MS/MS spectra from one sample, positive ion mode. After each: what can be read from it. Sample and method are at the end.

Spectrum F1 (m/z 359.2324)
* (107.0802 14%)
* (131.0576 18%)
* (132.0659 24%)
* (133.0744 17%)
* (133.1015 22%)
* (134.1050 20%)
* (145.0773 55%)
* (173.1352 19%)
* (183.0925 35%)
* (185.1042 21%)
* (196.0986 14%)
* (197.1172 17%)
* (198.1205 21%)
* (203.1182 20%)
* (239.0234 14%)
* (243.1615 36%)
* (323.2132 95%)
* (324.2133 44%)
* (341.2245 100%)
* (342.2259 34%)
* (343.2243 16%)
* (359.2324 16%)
Losses from the precursor: H2O to 341.2245, 2 H2O to 323.2132. Tentative formulas, best first: C21H31N2O3+ (score 0.60, explains 73%). The first would be C21H30N2O3 as [M+H]+. If C21H31N2O3+: peaks explained: 341.2245 C21H29N2O2+, 323.2132 C21H27N2O+, 203.1182 C12H15N2O+, 197.1172 C11H17O3+, 196.0986 C10H14NO3+, 183.0925 C12H11N2+, 145.0773 C9H9N2+, 133.1015 C10H13+, 133.0744 C8H9N2+, 132.0659 C5H10NO3+, 107.0802 C3H11N2O2+. It comes off at 231 s.

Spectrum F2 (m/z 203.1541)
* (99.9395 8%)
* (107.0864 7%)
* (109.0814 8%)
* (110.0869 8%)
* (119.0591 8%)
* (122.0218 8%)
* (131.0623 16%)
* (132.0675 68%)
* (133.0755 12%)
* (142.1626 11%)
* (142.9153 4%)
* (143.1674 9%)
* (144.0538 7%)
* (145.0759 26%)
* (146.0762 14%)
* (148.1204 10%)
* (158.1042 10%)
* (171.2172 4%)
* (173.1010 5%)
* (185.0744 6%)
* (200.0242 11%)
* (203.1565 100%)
Ion C13H19N2+, likely [M+H]+ of C13H18N2; structure open. It comes off at 232 s.

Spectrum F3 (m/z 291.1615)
* (131.0644 2%)
* (132.0665 3%)
* (145.0773 4%) (C9H9N2+ (C9H10N2 lost))
* (145.1084 2%)
* (188.9769 2%)
* (207.1314 2%)
* (221.0802 2%) (C13H9N4+ (C5H10 lost))
* (223.1055 3%)
* (232.0928 2%)
* (234.0888 5%)
* (235.0942 13%)
* (236.1049 2%)
* (247.0986 12%) (C15H11N4+ (C3H8 lost))
* (248.1061 40%)
* (249.1066 10%)
* (249.1728 2%)
* (261.1116 3%) (C16H13N4+ (C2H6 lost))
* (266.1710 2%)
* (273.1072 2%)
* (274.1395 9%)
* (275.1399 4%)
* (291.1621 100%) (precursor)
Ion C18H19N4+, likely [M+H]+ of C18H18N4; structure open. It comes off at 233 s.
Candidates for C18H18N4 [M+H]+, with the chance of each: 0.22 spiro[1,3-dihydroimidazo[4,5-b]phenazine-2,1'-cyclohexane], c1ccc2nc3cc4c(cc3nc2c1)NC1(CCCCC1)N4; 0.78 other

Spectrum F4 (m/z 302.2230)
* (95.0449 10%)
* (131.0576 31%)
* (132.0691 22%)
* (132.0896 13%)
* (145.0770 29%) (C9H9N2+ (C9H19NO lost))
* (170.0770 10%)
* (173.0985 11%)
* (175.0163 10%)
* (184.0938 10%)
* (196.1538 11%)
* (205.1158 10%)
* (209.1317 11%) (C16H17+ (C2H11N3O lost))
* (253.0485 10%)
* (257.2009 25%) (C17H25N2+ (CH3NO lost))
* (258.2072 20%)
* (273.1653 11%)
* (283.1828 20%)
* (284.2057 10%)
* (285.1971 100%) (C18H25N2O+ (NH3 lost))
* (286.1992 30%)
* (287.2123 10%)
* (302.2235 41%) (precursor)
Ion C18H28N3O+, likely [M+H]+ of C18H27N3O; structure open. This scan alone may not settle the call. It comes off at 235 s.
Candidates for C18H27N3O [M+H]+, with the chance of each: 0.17 NC(=O)CCCCCCCCCCc1nc2ccccc2[nH]1 (in silico); 0.83 other

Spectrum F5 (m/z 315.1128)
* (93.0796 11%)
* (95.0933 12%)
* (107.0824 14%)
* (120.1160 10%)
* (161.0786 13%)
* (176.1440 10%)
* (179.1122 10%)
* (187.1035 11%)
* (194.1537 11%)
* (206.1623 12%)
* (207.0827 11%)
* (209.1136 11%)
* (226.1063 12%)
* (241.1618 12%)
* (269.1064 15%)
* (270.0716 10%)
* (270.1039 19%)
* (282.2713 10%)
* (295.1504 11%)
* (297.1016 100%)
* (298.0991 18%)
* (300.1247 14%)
Losses from the precursor: H2O to 297.1016, CH2O2 to 269.1064. It comes off at 235 s.

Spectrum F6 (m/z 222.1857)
* (93.0608 8%)
* (107.0700 6%)
* (118.0610 8%)
* (137.0922 9%)
* (138.0905 7%) (C8H12NO+ (C6H12 lost))
* (148.1133 7%) (C10H14N+ (C4H10O lost))
* (150.1245 10%)
* (162.1251 8%)
* (163.1547 7%)
* (166.1657 8%)
* (170.0692 7%)
* (172.0980 9%)
* (175.0794 8%)
* (175.1084 8%)
* (178.1595 100%) (C12H20N+ (C2H4O lost))
* (179.1596 12%)
* (181.1754 9%)
* (194.0789 6%)
* (198.9908 7%)
* (210.0838 9%)
* (214.9247 7%)
* (222.1864 44%) (precursor)
Ion formula probably C14H24NO+. This scan alone may not settle the call. It comes off at 240 s.
Candidates for C14H23NO [M+H]+, with the chance of each: 0.25 9-pyridin-3-ylnonan-1-ol, OCCCCCCCCCc1cccnc1; 0.75 other

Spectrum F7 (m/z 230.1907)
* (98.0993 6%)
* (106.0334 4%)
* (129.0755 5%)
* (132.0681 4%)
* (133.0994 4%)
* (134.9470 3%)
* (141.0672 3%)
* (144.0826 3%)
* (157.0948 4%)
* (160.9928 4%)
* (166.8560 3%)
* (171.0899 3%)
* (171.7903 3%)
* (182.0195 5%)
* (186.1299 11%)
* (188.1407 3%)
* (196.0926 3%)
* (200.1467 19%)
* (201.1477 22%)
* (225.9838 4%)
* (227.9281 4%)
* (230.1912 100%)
Ion formula probably C16H24N+. This scan alone may not settle the call. It comes off at 249 s.

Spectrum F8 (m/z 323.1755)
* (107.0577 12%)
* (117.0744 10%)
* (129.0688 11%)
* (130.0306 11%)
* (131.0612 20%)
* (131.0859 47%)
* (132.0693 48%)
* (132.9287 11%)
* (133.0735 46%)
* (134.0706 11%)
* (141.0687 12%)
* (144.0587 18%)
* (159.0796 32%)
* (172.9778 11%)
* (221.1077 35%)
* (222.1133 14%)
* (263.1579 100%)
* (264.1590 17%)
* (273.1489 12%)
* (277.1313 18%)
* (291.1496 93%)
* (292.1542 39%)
Losses from the precursor: CH4O to 291.1496, C2H4O2 to 263.1579. It comes off at 250 s.

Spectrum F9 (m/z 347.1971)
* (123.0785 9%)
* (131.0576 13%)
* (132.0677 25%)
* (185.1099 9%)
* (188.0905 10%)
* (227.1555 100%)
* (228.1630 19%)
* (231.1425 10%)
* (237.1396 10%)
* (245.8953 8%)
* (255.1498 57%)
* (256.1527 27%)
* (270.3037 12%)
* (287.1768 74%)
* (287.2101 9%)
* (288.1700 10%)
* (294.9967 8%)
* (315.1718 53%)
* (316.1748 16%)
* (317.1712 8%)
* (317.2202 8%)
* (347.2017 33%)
Losses from the precursor: CH4O to 315.1718, C2H4O2 to 287.1768. It comes off at 254 s.

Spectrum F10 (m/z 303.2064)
* (119.0658 8%)
* (123.0896 10%)
* (132.0680 27%)
* (133.0893 9%)
* (145.0782 15%)
* (146.0824 9%)
* (174.1178 10%)
* (187.1227 12%) (C12H15N2+ (C6H12O2 lost))
* (199.1227 8%) (C13H15N2+ (C5H12O2 lost))
* (205.0789 8%)
* (218.0612 8%)
* (229.1727 11%) (C15H21N2+ (C3H6O2 lost))
* (230.1702 10%)
* (235.0986 11%)
* (243.1920 8%)
* (257.2042 31%) (C17H25N2+ (CH2O2 lost))
* (284.1824 10%)
* (285.1970 100%) (C18H25N2O+ (H2O lost))
* (286.2022 32%)
* (286.2712 11%)
* (287.2002 9%)
* (303.2066 60%) (precursor)
Ion C18H27N2O2+, likely [M+H]+ of C18H26N2O2; structure open. This scan alone may not settle the call. It comes off at 259 s.
Candidates for C18H26N2O2 [M+H]+, with the chance of each: 0.19 O=C(O)CCCCCCCCCCc1nc2ccccc2[nH]1 (in silico); 0.81 other

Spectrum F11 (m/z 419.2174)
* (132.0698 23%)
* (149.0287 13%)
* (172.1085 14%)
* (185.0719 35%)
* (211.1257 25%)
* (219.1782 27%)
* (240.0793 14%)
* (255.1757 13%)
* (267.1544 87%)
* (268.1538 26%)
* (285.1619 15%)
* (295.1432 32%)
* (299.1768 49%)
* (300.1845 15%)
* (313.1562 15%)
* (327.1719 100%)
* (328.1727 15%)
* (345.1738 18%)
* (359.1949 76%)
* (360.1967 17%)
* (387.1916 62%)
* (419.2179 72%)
Losses from the precursor: CH4O to 387.1916, C2H4O2 to 359.1949. Tentative formulas, best first: C22H31N2O6+ (score 0.12, explains 91%). It comes off at 262 s.

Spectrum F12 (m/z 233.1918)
* (105.0688 6%) (C8H9+ (C8H16O lost))
* (107.0848 3%)
* (119.0839 4%) (C9H11+ (C7H14O lost))
* (121.1042 4%)
* (133.0653 5%) (C9H9O+ (C7H16 lost))
* (133.1023 8%) (C10H13+ (C6H12O lost))
* (135.1154 4%) (C10H15+ (C6H10O lost))
* (143.0875 3%)
* (147.1173 7%) (C11H15+ (C5H10O lost))
* (159.1170 6%) (C12H15+ (C4H10O lost))
* (161.0956 16%) (C11H13O+ (C5H12 lost))
* (163.1126 3%) (C11H15O+ (C5H10 lost))
* (175.1111 3%) (C12H15O+ (C4H10 lost))
* (177.1276 3%)
* (187.1114 9%)
* (201.1286 13%)
* (202.1353 5%)
* (203.1411 8%) (C14H19O+ (C2H6 lost))
* (217.1601 78%) (C15H21O+ (CH4 lost))
* (218.1643 11%)
* (219.1681 4%)
* (233.1916 100%) (precursor)
Ion C16H25O+, likely [M+H]+ of C16H24O; structure open. It comes off at 272 s.
Candidates for C16H24O [M+H]+, with the chance of each: 0.10 1-(3,5-ditert-butylphenyl)ethanone, CC(=O)c1cc(C(C)(C)C)cc(C(C)(C)C)c1; 0.90 other

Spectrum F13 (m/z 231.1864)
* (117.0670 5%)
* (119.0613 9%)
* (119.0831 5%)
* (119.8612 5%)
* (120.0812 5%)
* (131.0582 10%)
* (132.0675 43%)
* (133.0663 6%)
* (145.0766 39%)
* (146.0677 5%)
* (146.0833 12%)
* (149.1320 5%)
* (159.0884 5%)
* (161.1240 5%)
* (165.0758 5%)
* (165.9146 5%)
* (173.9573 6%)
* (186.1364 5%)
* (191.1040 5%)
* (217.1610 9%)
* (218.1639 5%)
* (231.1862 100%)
Composition C15H23N2+; not identified further. This scan alone may not settle the call. It comes off at 284 s.

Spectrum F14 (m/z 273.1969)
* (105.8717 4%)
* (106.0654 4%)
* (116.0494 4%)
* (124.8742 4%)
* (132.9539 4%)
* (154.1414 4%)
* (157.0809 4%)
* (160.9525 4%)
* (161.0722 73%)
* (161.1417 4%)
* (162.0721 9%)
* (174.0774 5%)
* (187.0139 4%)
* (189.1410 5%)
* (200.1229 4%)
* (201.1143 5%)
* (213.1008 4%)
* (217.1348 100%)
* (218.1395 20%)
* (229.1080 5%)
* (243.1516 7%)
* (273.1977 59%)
Losses from the precursor: C4H8 to 217.1348. Tentative formulas, best first: C17H25N2O+ (score 0.17, explains 57%). It comes off at 286 s.

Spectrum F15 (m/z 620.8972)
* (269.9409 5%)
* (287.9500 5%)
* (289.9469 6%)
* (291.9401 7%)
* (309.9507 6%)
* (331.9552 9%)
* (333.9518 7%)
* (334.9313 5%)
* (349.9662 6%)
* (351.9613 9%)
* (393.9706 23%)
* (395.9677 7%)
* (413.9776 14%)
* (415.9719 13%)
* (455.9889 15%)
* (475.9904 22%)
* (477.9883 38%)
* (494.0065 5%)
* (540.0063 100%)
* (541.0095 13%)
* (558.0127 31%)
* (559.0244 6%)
Likely inorganic or metal-containing ion. It comes off at 288 s.

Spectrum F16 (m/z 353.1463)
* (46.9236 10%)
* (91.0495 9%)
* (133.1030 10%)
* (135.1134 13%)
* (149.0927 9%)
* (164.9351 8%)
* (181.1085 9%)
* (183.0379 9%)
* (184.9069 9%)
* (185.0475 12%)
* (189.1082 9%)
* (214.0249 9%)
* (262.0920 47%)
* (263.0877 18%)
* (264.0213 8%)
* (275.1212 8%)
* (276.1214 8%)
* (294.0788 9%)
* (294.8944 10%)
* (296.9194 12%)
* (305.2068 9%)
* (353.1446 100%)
Ion formula probably C25H22P+. This scan alone may not settle the call. It comes off at 297 s.

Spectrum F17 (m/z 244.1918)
* (91.0511 24%)
* (97.0638 17%) (C6H9O+ (C7H17NO2 lost))
* (97.1011 17%) (C7H13+ (C6H13NO3 lost))
* (105.0689 17%) (C8H9+ (C5H17NO3 lost))
* (107.0850 39%) (C8H11+ (C5H15NO3 lost))
* (109.1003 21%) (C8H13+ (C5H13NO3 lost))
* (110.0971 21%) (C7H12N+ (C6H14O3 lost))
* (111.0796 23%) (C7H11O+ (C6H15NO2 lost))
* (121.1011 38%) (C9H13+ (C4H13NO3 lost))
* (124.1108 21%) (C8H14N+ (C5H12O3 lost))
* (125.0961 22%) (C8H13O+ (C5H13NO2 lost))
* (131.0843 34%) (C10H11+ (C3H15NO3 lost))
* (145.0981 18%)
* (156.1750 26%) (C10H22N+ (C3H4O3 lost))
* (163.1489 100%) (C12H19+ (CH7NO3 lost))
* (173.1330 22%) (C13H17+ (H9NO3 lost))
* (180.1758 68%) (C12H22N+ (CH2O2 + H2O lost))
* (181.1589 46%) (C12H21O+ (CH5NO2 lost))
* (198.1842 27%) (C12H24NO+ (CH2O2 lost))
* (208.1720 31%) (C13H22NO+ (2 H2O lost))
* (209.1510 16%)
* (226.1814 47%) (C13H24NO2+ (H2O lost))
Ion formula probably C13H26NO3+. It comes off at 304 s.

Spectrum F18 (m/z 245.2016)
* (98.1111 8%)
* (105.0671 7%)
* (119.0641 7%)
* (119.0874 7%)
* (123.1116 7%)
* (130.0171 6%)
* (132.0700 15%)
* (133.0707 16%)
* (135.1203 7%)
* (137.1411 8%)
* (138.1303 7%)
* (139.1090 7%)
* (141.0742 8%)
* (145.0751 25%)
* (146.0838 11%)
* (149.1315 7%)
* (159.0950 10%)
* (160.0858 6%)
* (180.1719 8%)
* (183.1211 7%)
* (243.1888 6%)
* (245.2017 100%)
Composition C16H25N2+; not identified further. This scan alone may not settle the call. It comes off at 307 s.

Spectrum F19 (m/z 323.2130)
* (105.0306 1%)
* (137.0948 1%) (C9H13O+ (C12H14N2 lost))
* (189.0373 1%)
* (197.8119 1%)
* (210.1114 1%)
* (210.2485 1%)
* (217.8971 1%)
* (224.0966 4%)
* (229.1237 1%)
* (237.1084 2%)
* (238.1132 2%)
* (239.1143 1%)
* (251.1195 3%) (C16H15N2O+ (C5H12 lost))
* (252.1293 1%)
* (266.1467 4%)
* (267.1521 19%) (C17H19N2O+ (C4H8 lost))
* (268.1527 3%)
* (293.1693 5%)
* (294.1693 3%)
* (307.1807 3%) (C20H23N2O+ (CH4 lost))
* (308.1920 2%)
* (323.2129 100%) (precursor)
Ion C21H27N2O+, likely [M+H]+ of C21H26N2O; structure open. This scan alone may not settle the call. It comes off at 319 s.

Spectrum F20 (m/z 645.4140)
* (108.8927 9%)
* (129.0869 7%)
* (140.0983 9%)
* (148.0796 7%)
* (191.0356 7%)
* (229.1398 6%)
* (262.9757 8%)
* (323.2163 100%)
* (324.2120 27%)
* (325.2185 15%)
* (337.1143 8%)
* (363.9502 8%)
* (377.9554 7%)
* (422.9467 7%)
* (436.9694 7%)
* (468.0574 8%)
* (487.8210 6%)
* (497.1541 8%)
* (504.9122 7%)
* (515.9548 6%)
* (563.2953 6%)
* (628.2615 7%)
Ion formula probably C42H53N4O2+. This ion alone may not settle the call. Some main peaks are unassigned, so the spectrum may be mixed. It comes off at 322 s.

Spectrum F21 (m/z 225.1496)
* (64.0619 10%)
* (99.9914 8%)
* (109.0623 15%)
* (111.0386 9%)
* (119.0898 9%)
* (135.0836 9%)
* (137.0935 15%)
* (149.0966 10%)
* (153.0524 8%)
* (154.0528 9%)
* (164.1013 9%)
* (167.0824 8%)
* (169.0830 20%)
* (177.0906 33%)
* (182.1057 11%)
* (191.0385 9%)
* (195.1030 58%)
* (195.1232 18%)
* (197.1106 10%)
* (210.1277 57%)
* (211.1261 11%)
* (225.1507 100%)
Ion formula probably C13H21O3+. This scan alone may not settle the call. It comes off at 334 s.

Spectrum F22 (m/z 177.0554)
* (48.9853 6%)
* (61.0515 6%)
* (81.0213 6%)
* (93.0338 6%) (C6H5O+ (C4H4O2 lost))
* (95.0780 7%)
* (98.9720 7%)
* (111.0386 5%)
* (117.0608 5%)
* (121.0297 57%) (C7H5O2+ (C3H4O lost))
* (122.0363 9%)
* (122.9067 4%)
* (134.0985 7%)
* (134.9542 6%)
* (140.8453 6%)
* (145.0704 5%)
* (149.0241 100%) (C8H5O3+ (C2H4 lost))
* (150.0280 13%)
* (159.0970 7%)
* (160.1113 6%)
* (161.1092 6%)
* (163.1322 6%)
* (175.1216 6%)
[M+H-H2O]+ of C10H10O4; best candidate, uncertain: Monoethyl phthalate, CCOC(=O)c1ccccc1C(=O)O. This scan alone may not settle the call. It comes off at 349 s.
Candidates for C10H10O4 [M+H-H2O]+, with the chance of each: 0.55 Monoethyl phthalate, CCOC(=O)c1ccccc1C(=O)O; 0.45 other

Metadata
Mass spectrometer: impact
Study design: Marine sea surface water and sea spray aerosol samples were collected over a period of weeks in a mesocosm-type study (CAICE). Surface water was extracted on C18 or carbon (CARB) solid-phase filters and compared with aerosol samples by LC-MS.
Run details: material: sea surface water; method: injection 20 uL; extract: carbon solid-phase filter
Project: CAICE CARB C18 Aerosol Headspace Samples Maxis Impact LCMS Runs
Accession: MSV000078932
